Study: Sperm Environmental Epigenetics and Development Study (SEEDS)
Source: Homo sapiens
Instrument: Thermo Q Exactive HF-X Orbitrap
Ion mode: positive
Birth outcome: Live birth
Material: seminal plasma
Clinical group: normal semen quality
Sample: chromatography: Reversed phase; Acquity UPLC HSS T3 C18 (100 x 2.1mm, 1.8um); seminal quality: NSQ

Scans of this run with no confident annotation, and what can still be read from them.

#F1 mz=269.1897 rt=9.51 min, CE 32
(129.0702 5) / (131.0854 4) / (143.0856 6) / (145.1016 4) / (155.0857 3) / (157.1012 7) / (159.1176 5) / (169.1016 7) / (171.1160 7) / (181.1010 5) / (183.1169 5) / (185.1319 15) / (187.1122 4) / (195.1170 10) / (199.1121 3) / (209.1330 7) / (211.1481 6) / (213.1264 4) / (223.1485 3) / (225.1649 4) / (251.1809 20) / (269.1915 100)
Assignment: Composition C19H25O+; not identified further. Class: Steroids and steroid derivatives.
Fragment ions: 269.1915 C19H25O+ precursor; 225.1649 C17H21+ loss of C2H4O; 223.1485 C17H19+ loss of C2H6O; 211.1481 C16H19+ loss of C3H6O; 209.1330 C16H17+ loss of C3H8O; 199.1121 C14H15O+ loss of C5H10; 195.1170 C15H15+ loss of C4H10O; 187.1122 C13H15O+ loss of C6H10; 185.1319 C14H17+ loss of C5H8O; 183.1169 C14H15+ loss of C5H10O; 181.1010 C14H13+ loss of C5H12O; 171.1160 C13H15+ loss of C6H10O; 169.1016 C13H13+; 159.1176 C12H15+; 157.1012 C12H13+; 155.0857 C12H11+; 145.1016 C11H13+; 143.0856 C11H11+; 131.0854 C10H11+; 129.0702 C10H9+
Candidates, with the chance of each: CC12CCC(O)CC1=CCC1=C2CCC2(C)C(=O)CCC12 as [M+H-H2O]+: 14%; CC12CCC3C(C=CC4=CC=CCC43C)C1CCC2=O as [M+H]+: 13%; none of these: 73%

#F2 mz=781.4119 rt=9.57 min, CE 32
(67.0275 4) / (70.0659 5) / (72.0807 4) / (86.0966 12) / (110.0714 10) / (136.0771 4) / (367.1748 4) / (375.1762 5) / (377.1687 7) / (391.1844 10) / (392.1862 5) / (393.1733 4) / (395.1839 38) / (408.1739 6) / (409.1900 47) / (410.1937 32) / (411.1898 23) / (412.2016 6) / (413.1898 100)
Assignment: Fragments with one fitting formula: 110.0714 C5H8N3+, 86.0966 C5H12N+.

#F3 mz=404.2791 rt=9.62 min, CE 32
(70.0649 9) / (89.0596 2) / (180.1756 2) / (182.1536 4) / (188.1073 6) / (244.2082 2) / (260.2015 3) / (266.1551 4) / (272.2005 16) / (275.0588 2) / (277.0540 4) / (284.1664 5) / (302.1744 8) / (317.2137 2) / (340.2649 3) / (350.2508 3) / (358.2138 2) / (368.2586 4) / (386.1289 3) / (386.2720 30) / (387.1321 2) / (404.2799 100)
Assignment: Best ion formula, uncertain: C24H38NO4+.
Fragment ions: 404.2799 C24H38NO4+ precursor; 368.2586 C24H34NO2+ loss of 2 H2O; 340.2649 C23H34NO+ loss of CH2O2 + H2O; 302.1744 C18H24NO3+; 272.2005 C18H26NO+; 260.2015 C17H26NO+; 188.1073 C12H14NO+; 182.1536 C11H20NO+; 180.1756 C12H22N+; 70.0649 C4H8N+
